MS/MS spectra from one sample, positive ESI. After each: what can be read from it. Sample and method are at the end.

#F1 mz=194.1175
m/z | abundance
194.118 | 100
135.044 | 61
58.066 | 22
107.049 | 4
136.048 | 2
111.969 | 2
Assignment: Tentatively (4-carboxyphenyl)methyl-trimethylazanium, C[N+](C)(C)Cc1ccc(C(=O)O)cc1 (C11H16NO2, [M]+). Estimated probability 0.58. tR 8.2 min.
Ranked candidates for C11H16NO2 [M]+: (4-carboxyphenyl)methyl-trimethylazanium, C[N+](C)(C)Cc1ccc(C(=O)O)cc1 58% | (3-carboxyphenyl)methyl-trimethylazanium, C[N+](C)(C)Cc1cccc(C(=O)O)c1 6% | something else 36%
Assigned peaks: 58.066 C3H8N+ | 107.049 C7H7O+ (loss of C4H9NO) | 135.044 C8H7O2+ (loss of C3H9N) | 194.118 C11H16NO2+ (precursor)

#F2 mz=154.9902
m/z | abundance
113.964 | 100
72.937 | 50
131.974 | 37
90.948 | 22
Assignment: Likely inorganic or metal-containing ion. Estimated probability 0.80. tR 8.1 min.

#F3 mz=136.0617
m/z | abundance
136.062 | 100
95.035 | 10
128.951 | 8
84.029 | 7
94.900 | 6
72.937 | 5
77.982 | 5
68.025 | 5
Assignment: Composition C5H6N5+; not identified further. tR 8.1 min.

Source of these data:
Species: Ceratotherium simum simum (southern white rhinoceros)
Mass spectrometer: Q Exactive
Preparation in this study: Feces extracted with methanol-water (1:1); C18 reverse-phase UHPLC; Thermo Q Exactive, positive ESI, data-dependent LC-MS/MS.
Run details: health: healthy; material: feces; extract: methanol-water (1:1); method: C18 reverse phase, positive ESI, Q Exactive; sex: female; setting: zoo; latitude and longitude as deposited: 32.88 N, 117.23 W
Dataset: SD Zoo - Rhino fecal samples 2019
Accession: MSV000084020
